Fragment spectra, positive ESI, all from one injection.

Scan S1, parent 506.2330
86.0598 ... 65% C4H8NO+
130.0516 ... 16% C8H6N2+•
143.0814 ... 52% C6H11N2O2+
150.0903 ... 34%
156.0751 ... 15%
171.0767 ... 22% C7H11N2O3+
180.0670 ... 25%
180.1033 ... 25%
198.1111 ... 32%
201.1231 ... 14% C9H17N2O3+
207.1110 ... 17%
216.1226 ... 67% C10H18NO4+
217.1296 ... 17%
225.1250 ... 25% C14H15N3+•
246.0931 ... 26% C5H16N3O8+
279.1352 ... 99% C14H19N2O4+
281.1452 ... 36%
307.1276 ... 54%
308.1310 ... 17%
309.1449 ... 19% C15H21N2O5+ loss of C6H15NO6
318.1291 ... 100% C12H20N3O7+ loss of C9H16O4
319.1343 ... 34%
323.1228 ... 14%
337.1387 ... 17%
345.1667 ... 14% C15H25N2O7+ loss of C6H11NO4
355.1463 ... 17%
422.1906 ... 34% C20H28N3O7+ loss of CH8O4
452.2048 ... 27% C21H30N3O8+ loss of 3 H2O
Which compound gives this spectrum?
Best ion formula, uncertain: C21H36N3O11+. A better scan would help confirm this. tR 1.4 min.

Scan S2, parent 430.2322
86.0599 ... 58% C4H8NO+
86.0965 ... 63% C5H12N+
101.0700 ... 24% C4H9N2O+
102.0544 ... 13% C4H8NO2+
110.0711 ... 9% C5H8N3+
127.0492 ... 16%
129.1016 ... 47% C6H13N2O+
130.0520 ... 25% C8H6N2+•
143.0831 ... 30%
143.1178 ... 30% C7H15N2O+
147.0766 ... 62% C5H11N2O3+
171.0771 ... 100% C7H11N2O3+
171.1118 ... 10%
172.0792 ... 10%
183.1100 ... 12%
187.1087 ... 15% C8H15N2O3+
189.1239 ... 12% C8H17N2O3+
203.1040 ... 12% C11H13N3O+•
207.0862 ... 11% C8H15O6+
230.0880 ... 12% C7H12N5O4+
231.0999 ... 19% C12H13N3O2+•
240.1344 ... 24% C11H18N3O3+ loss of C7H14N2O4
243.1376 ... 12%
260.1615 ... 23%
284.1589 ... 16% C13H22N3O4+ loss of C5H10N2O3
309.1316 ... 10%
413.2065 ... 11%
430.2303 ... 14% precursor
Which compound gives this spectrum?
Ion C18H32N5O7+, likely [M+H]+ of C18H31N5O7; structure open. A better scan would help confirm this. tR 1.3 min.

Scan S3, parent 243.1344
84.0451 ... 46% C4H6NO+ loss of C7H13NO3
84.0812 ... 74% C5H10N+ loss of C6H9NO4
85.0389 ... 21% C3H5N2O+ loss of C8H14O3
85.0657 ... 7% C5H9O+ loss of C6H10N2O3
86.0971 ... 100% C5H12N+ loss of C6H7NO4
87.0988 ... 6%
95.0474 ... 6%
98.0505 ... 8%
110.0722 ... 8%
112.0757 ... 44% C6H10NO+ loss of C5H9NO3
113.0332 ... 10%
113.1071 ... 63% C6H13N2+ loss of C5H6O4
114.0429 ... 11%
116.0717 ... 11%
129.1044 ... 28%
132.1016 ... 13% C6H14NO2+ loss of C5H5NO2
141.1026 ... 83% C7H13N2O+ loss of C4H6O3
142.1082 ... 6%
147.1124 ... 6% C6H15N2O2+ loss of C5H4O2
152.1438 ... 31% C10H18N+ loss of CHNO4
169.0969 ... 6% C8H13N2O2+ loss of C3H6O2
180.1367 ... 12%
181.1412 ... 6%
197.1303 ... 6%
197.1663 ... 26%
198.1707 ... 7%
225.1605 ... 81%
226.1604 ... 9%
What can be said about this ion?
Ion C11H19N2O4+, likely [M+H]+ of C11H18N2O4; structure open. Class: Carboxylic acids and derivatives. tR 1.4 min.

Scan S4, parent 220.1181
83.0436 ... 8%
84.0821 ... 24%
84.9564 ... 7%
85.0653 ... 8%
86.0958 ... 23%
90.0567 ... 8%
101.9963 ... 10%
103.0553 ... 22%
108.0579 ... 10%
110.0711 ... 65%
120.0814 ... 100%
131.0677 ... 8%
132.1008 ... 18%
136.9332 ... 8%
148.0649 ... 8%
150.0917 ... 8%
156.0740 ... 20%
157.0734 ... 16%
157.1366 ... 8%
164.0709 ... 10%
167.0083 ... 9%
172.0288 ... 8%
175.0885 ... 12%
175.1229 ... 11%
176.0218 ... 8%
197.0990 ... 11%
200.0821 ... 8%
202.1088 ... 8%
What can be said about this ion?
Best ion formula, uncertain: C9H18NO5+. tR 1.3 min.

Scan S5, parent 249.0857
82.0523 ... 6%
83.0586 ... 5% C2H8N2Na+ loss of C8H6O4
84.0810 ... 18% C5H10N+ loss of C5H4NNaO4
86.0967 ... 100% C5H12N+ loss of C5H2NNaO4
87.1004 ... 5%
88.0388 ... 33% C3H6NO2+ loss of C7H8NNaO2
104.0514 ... 19%
110.0240 ... 10% C5H4NO2+ loss of C5H10NNaO2
110.0705 ... 30%
111.0558 ... 5% C5H7N2O+ loss of C5H7NaO3
113.1084 ... 27%
116.0713 ... 52% C5H10NO2+ loss of C5H4NNaO2
129.1048 ... 6%
130.0570 ... 4%
132.1013 ... 18%
136.0443 ... 4%
139.0502 ... 22% C6H7N2O2+ loss of C4H7NaO2
141.1024 ... 44% C7H13N2O+ loss of C3HNaO3
149.0470 ... 4%
156.1007 ... 6%
166.0869 ... 13% C9H12NO2+ loss of CH2NNaO2
167.0950 ... 6%
170.0588 ... 4%
178.1361 ... 8%
181.0655 ... 5%
182.0807 ... 5% C9H12NO3+ loss of CH2NNaO
199.1082 ... 9%
201.1235 ... 8%
Annotation?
Best ion formula, uncertain: C10H14N2NaO4+. A better scan would help confirm this. tR 1.4 min.
Possible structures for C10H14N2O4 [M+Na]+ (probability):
0.24 Carbidopa, CC(Cc1ccc(O)c(O)c1)(NN)C(=O)O
0.07 Porphobilinogen, NCc1[nH]cc(CCC(=O)O)c1CC(=O)O
0.69 something else

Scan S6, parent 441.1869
84.0441 ... 17% C4H6NO+
84.0804 ... 26% C5H10N+
86.0969 ... 11% C5H12N+
127.0853 ... 12%
136.0757 ... 23% C8H10NO+
137.0782 ... 18%
147.0759 ... 19% C5H11N2O3+
167.0808 ... 9% C8H11N2O2+
173.0612 ... 10%
183.1523 ... 17%
187.0748 ... 12% C12H11O2+
209.0930 ... 10% C10H13N2O3+
214.0872 ... 15% C13H12NO2+
225.1625 ... 11% C17H21+
229.1330 ... 10% C14H17N2O+
242.1002 ... 22%
244.0964 ... 12% C14H14NO3+ loss of C6H15NO6
244.1301 ... 56%
245.1294 ... 11% C14H17N2O2+ loss of C6H12O7
280.1166 ... 100% C14H18NO5+ loss of C6H11NO4
281.1139 ... 14% C13H17N2O5+ loss of C7H12O4
281.1437 ... 16%
308.1083 ... 10%
354.1812 ... 13%
357.1421 ... 40% C16H23NO8+•
359.1596 ... 12% C19H23N2O5+ loss of CH6O4
405.1685 ... 81%
407.1918 ... 16%
Identity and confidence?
Ion C20H29N2O9+, likely [M+H]+ of C20H28N2O9; structure open. Class: Carboxylic acids and derivatives. A better scan would help confirm this. tR 1.4 min.
Possible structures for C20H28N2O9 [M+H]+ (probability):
0.06 O=C(CNC(Cc1ccc(O)cc1)C(=O)N1CCCC1C(=O)O)C(O)C(O)C(O)CO (in silico)
0.05 O=C(O)C1CCCN1C(=O)C(Cc1ccc(O)cc1)NCC1(O)OC(CO)C(O)C1O (in silico)
0.89 something else

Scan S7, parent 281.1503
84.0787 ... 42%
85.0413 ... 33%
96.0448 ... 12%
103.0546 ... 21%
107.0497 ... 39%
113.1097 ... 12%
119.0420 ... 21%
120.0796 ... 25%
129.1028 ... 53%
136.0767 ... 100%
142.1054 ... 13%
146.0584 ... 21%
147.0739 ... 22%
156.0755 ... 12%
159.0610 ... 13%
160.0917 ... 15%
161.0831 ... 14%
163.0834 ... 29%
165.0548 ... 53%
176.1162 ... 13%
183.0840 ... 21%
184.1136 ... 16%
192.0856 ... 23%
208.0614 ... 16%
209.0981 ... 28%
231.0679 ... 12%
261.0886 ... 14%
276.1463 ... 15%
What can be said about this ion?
Best ion formula, uncertain: C14H21N2O4+. A better scan would help confirm this. tR 1.3 min.

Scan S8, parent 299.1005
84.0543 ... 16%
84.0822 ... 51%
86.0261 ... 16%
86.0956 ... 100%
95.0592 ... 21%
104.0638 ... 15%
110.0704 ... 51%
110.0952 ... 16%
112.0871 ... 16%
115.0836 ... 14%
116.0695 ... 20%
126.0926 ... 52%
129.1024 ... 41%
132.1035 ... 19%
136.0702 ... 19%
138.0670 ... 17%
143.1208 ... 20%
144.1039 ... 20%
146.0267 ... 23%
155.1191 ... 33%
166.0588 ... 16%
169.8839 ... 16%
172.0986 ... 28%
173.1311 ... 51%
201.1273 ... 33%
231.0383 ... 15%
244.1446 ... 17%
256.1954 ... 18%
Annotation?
Precursor loses C5H8 to 231.0383. By mass alone: 129.1024 C6H13N2O+, 110.0704 C5H8N3+, 86.0956 C5H12N+. tR 1.4 min.

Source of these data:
Source given for the study: multiple bacteria species
MS platform: maXis
Sample metadata: material: bacterial culture; extract: methanol; method: polar C18 reverse phase, positive ESI, maXis Q-ToF; medium: reinforced clostridial medium with bile salts; strain: Peptoniphilus sp. BV3AC2; time: 72 h anaerobic incubation
Title: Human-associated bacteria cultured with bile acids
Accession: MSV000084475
